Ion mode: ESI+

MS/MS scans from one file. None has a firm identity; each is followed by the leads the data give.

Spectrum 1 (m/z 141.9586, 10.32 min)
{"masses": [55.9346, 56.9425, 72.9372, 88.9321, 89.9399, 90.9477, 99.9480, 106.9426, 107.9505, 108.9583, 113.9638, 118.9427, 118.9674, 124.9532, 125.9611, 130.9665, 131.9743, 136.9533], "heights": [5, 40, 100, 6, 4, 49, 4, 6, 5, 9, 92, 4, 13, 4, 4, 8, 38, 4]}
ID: Likely inorganic or metal-containing ion.

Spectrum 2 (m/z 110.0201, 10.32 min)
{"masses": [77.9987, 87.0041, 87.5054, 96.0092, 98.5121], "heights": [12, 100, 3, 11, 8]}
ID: Likely magnesium adduct ion: MgC2H4N3O+. A better scan would help confirm this.

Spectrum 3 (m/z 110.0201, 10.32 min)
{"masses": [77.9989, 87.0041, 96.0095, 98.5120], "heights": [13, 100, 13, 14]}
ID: Likely magnesium adduct ion: MgC2H4N3O+. A better scan would help confirm this.

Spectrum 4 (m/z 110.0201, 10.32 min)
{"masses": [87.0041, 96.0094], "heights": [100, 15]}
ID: Likely magnesium adduct ion: MgC2H4N3O+. A better scan would help confirm this.

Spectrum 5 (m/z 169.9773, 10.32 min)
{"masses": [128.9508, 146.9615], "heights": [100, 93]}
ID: Likely inorganic or metal-containing ion. A better scan would help confirm this.

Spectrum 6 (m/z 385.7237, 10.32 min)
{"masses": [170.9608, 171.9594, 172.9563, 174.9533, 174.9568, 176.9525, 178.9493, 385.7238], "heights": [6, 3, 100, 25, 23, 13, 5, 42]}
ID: Likely inorganic or metal-containing ion.

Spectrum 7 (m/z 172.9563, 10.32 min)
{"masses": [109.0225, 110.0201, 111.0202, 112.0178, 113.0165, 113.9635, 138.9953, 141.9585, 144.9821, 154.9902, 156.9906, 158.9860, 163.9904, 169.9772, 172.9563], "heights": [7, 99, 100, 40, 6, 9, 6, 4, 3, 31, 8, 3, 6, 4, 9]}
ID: Likely inorganic or metal-containing ion. A better scan would help confirm this.

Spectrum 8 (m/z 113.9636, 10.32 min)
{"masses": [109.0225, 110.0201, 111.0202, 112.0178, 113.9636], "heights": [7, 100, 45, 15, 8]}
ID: Likely iron adduct ion: FeC2H4NO+. A better scan would help confirm this.

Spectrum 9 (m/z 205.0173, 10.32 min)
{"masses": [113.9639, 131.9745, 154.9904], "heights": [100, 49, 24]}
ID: Likely inorganic or metal-containing ion.

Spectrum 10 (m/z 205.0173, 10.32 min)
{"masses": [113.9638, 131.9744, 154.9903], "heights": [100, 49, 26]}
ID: Likely inorganic or metal-containing ion.

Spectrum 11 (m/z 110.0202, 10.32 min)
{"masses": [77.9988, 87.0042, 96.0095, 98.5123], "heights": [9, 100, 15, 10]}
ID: Likely magnesium adduct ion: MgC2H4N3O+.

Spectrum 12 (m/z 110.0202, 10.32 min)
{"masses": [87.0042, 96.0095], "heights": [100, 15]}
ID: Likely magnesium adduct ion: MgC2H4N3O+. A better scan would help confirm this.

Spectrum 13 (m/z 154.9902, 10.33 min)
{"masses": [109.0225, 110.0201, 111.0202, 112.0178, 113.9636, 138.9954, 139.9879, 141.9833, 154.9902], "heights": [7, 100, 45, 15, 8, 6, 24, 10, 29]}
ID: Likely inorganic or metal-containing ion. A better scan would help confirm this.

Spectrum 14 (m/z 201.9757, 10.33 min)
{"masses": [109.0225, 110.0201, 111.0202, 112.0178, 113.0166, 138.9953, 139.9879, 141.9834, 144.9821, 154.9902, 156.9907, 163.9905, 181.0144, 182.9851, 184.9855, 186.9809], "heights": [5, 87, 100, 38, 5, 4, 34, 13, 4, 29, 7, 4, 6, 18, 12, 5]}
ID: Likely inorganic or metal-containing ion. A better scan would help confirm this.

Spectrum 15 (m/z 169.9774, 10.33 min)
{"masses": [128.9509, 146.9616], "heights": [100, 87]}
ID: Likely inorganic or metal-containing ion. A better scan would help confirm this.

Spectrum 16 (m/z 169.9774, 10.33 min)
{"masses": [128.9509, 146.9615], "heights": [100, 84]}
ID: Likely inorganic or metal-containing ion. A better scan would help confirm this.
